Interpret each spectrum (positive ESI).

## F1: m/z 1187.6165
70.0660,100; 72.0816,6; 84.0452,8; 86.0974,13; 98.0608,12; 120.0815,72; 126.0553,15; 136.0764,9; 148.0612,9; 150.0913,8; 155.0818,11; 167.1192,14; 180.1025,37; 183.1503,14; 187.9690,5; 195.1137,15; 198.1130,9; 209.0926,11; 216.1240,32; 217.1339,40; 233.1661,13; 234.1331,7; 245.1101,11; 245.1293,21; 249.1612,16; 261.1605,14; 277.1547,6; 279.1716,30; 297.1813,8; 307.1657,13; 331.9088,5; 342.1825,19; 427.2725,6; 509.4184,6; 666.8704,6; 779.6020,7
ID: Low-mass fragments fit 155.0818 C7H11N2O2+, 148.0612 C5H10NO4+, 136.0764 C8H10NO+, 126.0553 C6H8NO2+, 120.0815 C8H10N+, 98.0608 C5H8NO+, 84.0452 C4H6NO+. No confident formula. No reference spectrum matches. Retention time: 5.8 min.

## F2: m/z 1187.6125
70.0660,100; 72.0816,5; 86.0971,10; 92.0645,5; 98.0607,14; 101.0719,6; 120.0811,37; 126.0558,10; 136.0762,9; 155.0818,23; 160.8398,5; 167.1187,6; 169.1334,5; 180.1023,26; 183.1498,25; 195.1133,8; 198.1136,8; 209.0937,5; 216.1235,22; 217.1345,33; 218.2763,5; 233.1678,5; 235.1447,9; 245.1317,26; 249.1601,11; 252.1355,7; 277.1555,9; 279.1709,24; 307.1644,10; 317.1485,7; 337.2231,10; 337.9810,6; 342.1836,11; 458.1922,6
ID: Low-mass fragments fit 167.1187 C9H15N2O+, 155.0818 C7H11N2O2+, 136.0762 C8H10NO+, 126.0558 C6H8NO2+, 120.0811 C8H10N+, 98.0607 C5H8NO+, 86.0971 C5H12N+, 72.0816 C4H10N+. No confident formula. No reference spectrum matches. Retention time: 5.9 min.

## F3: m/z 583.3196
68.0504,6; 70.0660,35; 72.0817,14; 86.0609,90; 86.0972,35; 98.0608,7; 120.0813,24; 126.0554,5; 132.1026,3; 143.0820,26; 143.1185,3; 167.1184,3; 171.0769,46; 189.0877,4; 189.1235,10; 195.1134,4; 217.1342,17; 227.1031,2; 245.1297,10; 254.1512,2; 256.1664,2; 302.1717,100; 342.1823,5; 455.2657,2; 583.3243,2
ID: Low-mass fragments fit 171.0769 C7H11N2O3+, 143.0820 C6H11N2O2+, 126.0554 C6H8NO2+, 120.0813 C8H10N+, 98.0608 C5H8NO+, 86.0972 C5H12N+, 86.0609 C4H8NO+. No confident formula. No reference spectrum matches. Retention time: 5.9 min.

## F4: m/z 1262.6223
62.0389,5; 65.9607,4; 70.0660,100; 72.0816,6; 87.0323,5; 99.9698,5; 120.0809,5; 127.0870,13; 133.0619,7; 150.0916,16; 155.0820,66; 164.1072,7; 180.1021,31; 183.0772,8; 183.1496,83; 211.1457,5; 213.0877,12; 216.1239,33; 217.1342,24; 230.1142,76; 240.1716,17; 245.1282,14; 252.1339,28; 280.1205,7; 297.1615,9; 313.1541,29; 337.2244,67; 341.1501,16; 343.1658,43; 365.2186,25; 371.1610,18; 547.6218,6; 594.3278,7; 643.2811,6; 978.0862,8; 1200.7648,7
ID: Low-mass fragments fit 164.1072 C10H14NO+, 155.0820 C7H11N2O2+, 150.0916 C9H12NO+, 127.0870 C6H11N2O+, 120.0809 C8H10N+, 72.0816 C4H10N+. No confident formula. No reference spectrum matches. Retention time: 5.9 min.

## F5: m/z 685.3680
70.0661,100 C4H8N+; 71.9725,2; 72.0818,4 C4H10N+; 80.0176,2; 86.0610,4; 86.0973,11 C5H12N+; 116.0714,5 C5H10NO2+; 120.0814,6 C8H10N+; 127.0871,5 C6H11N2O+; 128.0824,11 C5H10N3O+; 155.0819,3; 156.0777,7 C6H10N3O2+; 158.8926,3; 167.0928,3; 183.1496,4; 193.9025,2; 215.1406,3; 217.1348,5 C13H17N2O+; 229.1554,31 C11H21N2O3+; 247.1194,4; 278.9358,3; 348.0410,3; 663.3604,3
ID: Tentative composition C33H49N8O8+. Estimated probability 0.62. Retention time: 5.9 min.

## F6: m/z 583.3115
68.0504,6 C4H6N+; 70.0661,8 C4H8N+; 72.0816,2; 86.0609,86 C4H8NO+; 86.0973,29 C5H12N+; 120.0815,3; 132.1024,3; 143.0820,26 C6H11N2O2+; 143.1182,3; 171.0770,44 C7H11N2O3+; 189.0878,3; 189.1240,10 C8H17N2O3+; 284.1615,2; 302.1718,100 C13H24N3O5+; 395.1935,2
ID: Tentative composition C26H43N6O9+. Estimated probability 0.80. Retention time: 5.9 min.

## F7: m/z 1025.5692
70.0661,100 C4H8N+; 72.0817,16 C4H10N+; 84.0453,5 C4H6NO+; 86.0972,10 C5H12N+; 98.0608,21 C5H8NO+; 101.0717,5 C4H9N2O+; 102.0558,2; 120.0813,67 C8H10N+; 126.0555,19 C6H8NO2+; 131.1184,2; 148.0609,10 C5H10NO4+; 167.1183,10 C9H15N2O+; 169.1338,4 C9H17N2O+; 171.1497,9 C9H19N2O+; 181.0986,7 C9H13N2O2+; 195.1131,11 C10H15N2O2+; 197.1292,3; 199.1453,8 C10H19N2O2+; 208.1085,4; 209.0919,8; 217.1343,34 C13H17N2O+; 233.1664,6 C14H21N2O+; 245.1113,10; 245.1295,23 C14H17N2O2+; 342.1822,18 C19H24N3O3+; 355.1632,4; 358.2128,5; 427.2711,6; 455.2672,5
ID: Tentative composition C50H77N10O13+. Estimated probability 0.75. Retention time: 5.9 min.

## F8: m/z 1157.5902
52.0180,3; 70.0660,100 C4H8N+; 86.0974,7 C5H12N+; 103.0996,4; 120.0812,16 C8H10N+; 141.1027,14 C7H13N2O+; 155.0822,6 C7H11N2O2+; 157.0979,8 C7H13N2O2+; 167.0819,19 C8H11N2O2+; 169.0979,5 C8H13N2O2+; 183.1489,8; 185.0930,11 C8H13N2O3+; 207.1138,14 C11H15N2O2+; 212.1035,27 C9H14N3O3+; 217.1328,5; 229.1554,59 C11H21N2O3+; 238.1195,7 C11H16N3O3+; 345.0827,5; 431.8161,4; 1153.5835,6
ID: Tentative composition C53H81N12O17+. Estimated probability 0.63. Retention time: 6.0 min.

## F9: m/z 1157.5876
55.9415,6; 70.0661,100 C4H8N+; 86.0972,9 C5H12N+; 91.8861,7; 120.0816,20 C8H10N+; 141.1030,16 C7H13N2O+; 145.9317,7; 167.0819,17 C8H11N2O2+; 169.0978,10 C8H13N2O2+; 185.0929,11 C8H13N2O3+; 212.1037,26 C9H14N3O3+; 229.1549,52 C11H21N2O3+; 238.1200,7 C11H16N3O3+; 291.7523,7; 324.7422,6; 420.3701,7; 545.4311,6; 885.1962,8; 1120.5981,8
ID: Tentative composition C53H81N12O17+. Estimated probability 0.63. Retention time: 6.0 min.

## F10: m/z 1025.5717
70.0660,100 C4H8N+; 72.0817,16 C4H10N+; 84.0453,4; 86.0972,7 C5H12N+; 98.0607,15 C5H8NO+; 101.0714,2; 102.0557,4; 120.0813,37 C8H10N+; 124.1127,2; 126.0556,12 C6H8NO2+; 167.1186,4 C9H15N2O+; 169.1342,18 C9H17N2O+; 171.1496,2; 181.0982,3; 183.1133,4; 195.1133,6 C10H15N2O2+; 197.1294,15 C10H17N2O2+; 199.1090,4 C9H15N2O3+; 208.1095,2; 217.1343,26 C13H17N2O+; 227.1036,3; 229.1190,6 C10H17N2O4+; 245.1308,17; 294.1829,3; 342.1815,9; 344.1833,4; 358.2141,4; 455.2683,3
ID: Tentative composition C50H77N10O13+. Estimated probability 0.75. Retention time: 6.0 min.

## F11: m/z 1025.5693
70.0661,100 C4H8N+; 72.0817,14 C4H10N+; 84.0452,4; 86.0973,6 C5H12N+; 98.0608,15 C5H8NO+; 102.0557,3; 120.0814,27 C8H10N+; 124.1126,2; 126.0555,11 C6H8NO2+; 167.1186,5 C9H15N2O+; 169.1341,26 C9H17N2O+; 181.0980,2; 183.1130,4 C9H15N2O2+; 195.1132,6 C10H15N2O2+; 197.1289,15 C10H17N2O2+; 199.1083,6 C9H15N2O3+; 208.1091,2; 209.0931,3; 217.1341,21 C13H17N2O+; 227.1031,7 C10H15N2O4+; 229.1181,6; 233.1664,4; 245.1298,19 C14H17N2O2+; 294.1823,3; 342.1828,10 C19H24N3O3+; 344.1830,4 C15H26N3O6+; 358.2125,3; 427.2729,2; 455.2670,3
ID: Tentative composition C50H77N10O13+. Estimated probability 0.75. Retention time: 6.0 min.

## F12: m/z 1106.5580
70.0296,16 C3H4NO+; 70.0661,64 C4H8N+; 84.0451,12 C4H6NO+; 86.0973,100 C5H12N+; 87.0564,10 C3H7N2O+; 101.0717,26 C4H9N2O+; 115.0511,9 C4H7N2O2+; 116.0711,17 C5H10NO2+; 120.0812,23 C8H10N+; 132.0779,10 C4H10N3O2+; 136.0764,20 C8H10NO+; 154.1601,10 C10H20N+; 183.1506,9 C10H19N2O+; 184.0729,10 C7H10N3O3+; 185.0568,11; 188.1445,11 C13H18N+; 202.0838,9; 211.1454,10 C11H19N2O2+; 212.0680,11; 226.0822,12 C9H12N3O4+; 230.0780,36 C8H12N3O5+; 231.1130,13 C13H15N2O2+; 233.1292,58 C13H17N2O2+; 233.1638,12; 243.1096,13 C9H15N4O4+; 244.0944,9; 247.1053,15; 248.1410,9 C13H18N3O2+; 261.1247,38 C14H17N2O3+; 276.1363,9; 279.1356,10; 325.1525,6; 341.1122,9 C14H13N8O3+; 343.1623,9; 358.1364,17; 376.1905,7
ID: Tentative composition C53H76N11O15+. Estimated probability 0.71. Retention time: 6.0 min.

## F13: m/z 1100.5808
70.0660,100 C4H8N+; 72.0816,6 C4H10N+; 120.0813,8 C8H10N+; 127.0871,6 C6H11N2O+; 133.0612,3; 136.0762,18 C8H10NO+; 155.0820,44 C7H11N2O2+; 169.1338,3; 183.0767,2; 183.1498,48 C10H19N2O+; 197.1289,2; 211.1446,2; 213.0879,5 C9H13N2O4+; 217.1342,32 C13H17N2O+; 230.1142,36 C9H16N3O4+; 235.1448,17 C13H19N2O2+; 240.1714,9 C12H22N3O2+; 245.1290,11 C14H17N2O2+; 252.1350,15 C12H18N3O3+; 263.1396,11 C14H19N2O3+; 337.2244,29; 360.1936,3; 365.2197,11 C18H29N4O4+
ID: [M+H]+ of C55H77N11O13; a weak lead is CCC(C)C(NC(=O)C1CCCN1C(=O)CNC(=O)C1CCCN1C(=O)C(Cc1ccccc1)NC(=O)C1CCCN1C(=O)C(Cc1ccc(O)cc1)NC(=O)C(N)C(C)C)C(=O)N1CCCC1C(=O)NC(CC(N)=O)C(=O)O or something close to it. Estimated probability 0.56. Retention time: 6.1 min.
Ranked candidates for C55H77N11O13 [M+H]+: CCC(C)C(NC(=O)C1CCCN1C(=O)CNC(=O)C1CCCN1C(=O)C(Cc1ccccc1)NC(=O)C1CCCN1C(=O)C(Cc1ccc(O)cc1)NC(=O)C(N)C(C)C)C(=O)N1CCCC1C(=O)NC(CC(N)=O)C(=O)O, p=0.56; not listed, p=0.44

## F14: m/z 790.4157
70.0661,100 C4H8N+; 86.0973,2; 98.0607,3; 120.0814,28 C8H10N+; 127.0872,16 C6H11N2O+; 136.0762,26 C8H10NO+; 155.0820,28 C7H11N2O2+; 183.1500,5 C10H19N2O+; 217.1342,11 C13H17N2O+; 229.1554,65 C11H21N2O3+; 233.1291,18 C13H17N2O2+; 245.1291,5 C14H17N2O2+; 252.1344,2; 261.1242,11 C14H17N2O3+; 270.1446,2; 286.1768,13 C13H24N3O4+; 383.2300,14
ID: [M+H]+ of C41H55N7O9; a weak lead is CCC(C)C(NC(=O)C1CCCN1C(=O)CNC(=O)C1CCCN1C(=O)C(Cc1ccccc1)NC(=O)C1CCCN1C(=O)C(N)Cc1ccc(O)cc1)C(=O)O or something close to it. Estimated probability 0.70. Retention time: 6.1 min.
Ranked candidates for C41H55N7O9 [M+H]+: CCC(C)C(NC(=O)C1CCCN1C(=O)CNC(=O)C1CCCN1C(=O)C(Cc1ccccc1)NC(=O)C1CCCN1C(=O)C(N)Cc1ccc(O)cc1)C(=O)O, p=0.70; CC(C)CC(NC(=O)C1CCCN1C(=O)CNC(=O)C1CCCN1C(=O)C(Cc1ccccc1)NC(=O)C1CCCN1C(=O)C(N)Cc1ccc(O)cc1)C(=O)O (in silico), p=0.03; not listed, p=0.27

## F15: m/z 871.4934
70.0660,100 C4H8N+; 72.0816,7 C4H10N+; 86.0973,25 C5H12N+; 102.0553,3; 115.0875,2; 116.0711,2; 120.0814,15 C8H10N+; 136.0763,6 C8H10NO+; 141.1028,14 C7H13N2O+; 155.0820,8 C7H11N2O2+; 168.0649,3; 169.0980,12 C8H13N2O2+; 183.1142,5 C9H15N2O2+; 183.1498,8 C10H19N2O+; 185.1654,19 C10H21N2O+; 199.1083,29 C9H15N2O3+; 213.1605,16 C11H21N2O2+; 217.1340,39 C13H17N2O+; 227.1033,51 C10H15N2O4+; 229.1196,15; 245.1304,14 C14H17N2O2+; 247.1290,3; 263.1401,4; 284.1971,4; 287.2119,3; 296.1606,4; 326.1724,3; 337.2241,6; 344.1823,52 C15H26N3O6+; 424.8531,2
ID: Tentative composition C43H67N8O11+. Estimated probability 0.89. Retention time: 6.1 min.

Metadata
Organism or sample type: Akkermansia muciniphila
Acquired on: Q Exactive
Method: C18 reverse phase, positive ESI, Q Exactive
Extract: methanol-water 1:1
Strain: ATCC BAA-835
Time: 6 h
Treatment: chemical mixture added
Study: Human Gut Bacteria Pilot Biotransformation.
Tags: biotransformation, hamburger
Accession: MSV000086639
